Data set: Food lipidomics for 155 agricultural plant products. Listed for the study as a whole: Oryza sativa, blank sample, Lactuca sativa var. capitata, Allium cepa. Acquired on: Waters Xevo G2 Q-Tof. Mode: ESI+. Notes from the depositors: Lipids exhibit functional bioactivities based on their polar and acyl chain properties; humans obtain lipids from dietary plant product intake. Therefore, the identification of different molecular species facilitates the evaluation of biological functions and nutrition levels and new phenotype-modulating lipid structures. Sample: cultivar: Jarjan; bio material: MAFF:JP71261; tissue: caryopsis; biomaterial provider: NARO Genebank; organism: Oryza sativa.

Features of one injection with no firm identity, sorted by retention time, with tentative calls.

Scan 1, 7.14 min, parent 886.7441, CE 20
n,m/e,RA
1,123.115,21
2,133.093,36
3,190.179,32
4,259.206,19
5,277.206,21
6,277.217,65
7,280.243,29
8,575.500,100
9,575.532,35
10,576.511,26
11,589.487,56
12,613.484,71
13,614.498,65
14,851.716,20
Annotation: Best ion formula, uncertain: C53H101NNaO7+. Another ion of the same compound would help confirm this.
Peak assignments: 613.484: C37H66NaO5+; 589.487: C37H65O5+; 277.217: C18H29O2+; 259.206: C18H27O+; 190.179: C10H24NO2+

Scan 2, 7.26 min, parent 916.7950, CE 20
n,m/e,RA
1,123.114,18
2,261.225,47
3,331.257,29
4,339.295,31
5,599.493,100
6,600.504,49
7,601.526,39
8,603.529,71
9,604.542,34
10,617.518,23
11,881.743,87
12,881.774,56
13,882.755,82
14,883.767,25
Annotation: Ion formula C57H106NO7+; adduct and structure open.

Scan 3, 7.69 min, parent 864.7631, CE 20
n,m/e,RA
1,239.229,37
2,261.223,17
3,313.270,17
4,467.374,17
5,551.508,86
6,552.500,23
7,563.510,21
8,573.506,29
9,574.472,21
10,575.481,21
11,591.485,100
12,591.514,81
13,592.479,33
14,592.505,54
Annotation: Ion formula C53H102NO7+; adduct and structure open. Likely class: Glycerolipids. This scan alone may not settle the call.
Peak assignments: 592.505: C37H68O5+•; 591.485: C36H65NO5+•; 573.506: C34H69O6+; 552.500: C34H66NO4+; 551.508: C35H67O4+; 467.374: C28H51O5+; 261.223: C18H29O+

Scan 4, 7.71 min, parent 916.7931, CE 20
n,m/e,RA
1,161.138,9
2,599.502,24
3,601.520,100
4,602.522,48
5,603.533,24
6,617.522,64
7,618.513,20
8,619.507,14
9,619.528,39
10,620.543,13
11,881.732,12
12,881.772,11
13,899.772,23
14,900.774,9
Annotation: Best ion formula, uncertain: C57H106NO7+. This scan alone may not settle the call.
Peak assignments: 899.772: C57H103O7+; 620.543: C35H74NO7+; 619.528: C39H71O5+; 618.513: C38H68NO5+; 603.533: C39H71O4+; 601.520: C39H69O4+; 599.502: C39H67O4+

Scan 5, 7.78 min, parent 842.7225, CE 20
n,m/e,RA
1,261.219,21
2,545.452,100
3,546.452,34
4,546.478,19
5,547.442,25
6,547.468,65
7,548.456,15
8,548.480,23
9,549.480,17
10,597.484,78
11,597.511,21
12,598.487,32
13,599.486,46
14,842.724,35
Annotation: Ion formula C53H96NO6+; adduct and structure open.
Peak assignments: 842.724: C53H96NO6+ precursor; 599.486: C38H65NO4+•; 597.511: C36H69O6+; 597.484: C39H65O4+; 548.480: C35H64O4+•; 547.468: C35H63O4+; 546.452: C34H60NO4+; 261.219: C18H29O+

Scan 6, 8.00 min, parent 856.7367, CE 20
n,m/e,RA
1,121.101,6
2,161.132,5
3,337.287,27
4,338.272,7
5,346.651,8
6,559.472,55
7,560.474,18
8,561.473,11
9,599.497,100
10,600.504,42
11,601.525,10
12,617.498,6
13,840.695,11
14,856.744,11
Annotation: Ion formula C54H98NO6+; adduct and structure open. This scan alone may not settle the call.

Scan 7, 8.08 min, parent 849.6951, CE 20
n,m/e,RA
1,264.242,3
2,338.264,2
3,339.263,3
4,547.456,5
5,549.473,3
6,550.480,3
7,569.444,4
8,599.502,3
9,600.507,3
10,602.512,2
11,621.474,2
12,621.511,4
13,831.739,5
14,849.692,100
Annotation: Ion formula C53H94NaO6+; adduct and structure open. Another ion of the same compound would help confirm this.

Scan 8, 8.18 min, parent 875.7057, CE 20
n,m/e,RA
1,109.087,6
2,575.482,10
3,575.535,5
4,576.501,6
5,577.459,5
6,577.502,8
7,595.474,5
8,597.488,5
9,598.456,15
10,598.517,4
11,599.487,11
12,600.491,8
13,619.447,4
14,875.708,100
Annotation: Best ion formula, uncertain: C55H96NaO6+.
Peak assignments: 875.708: C55H96NaO6+ precursor; 600.491: C40H65NaO2+•; 577.502: C40H65O2+; 575.535: C36H72NaO3+
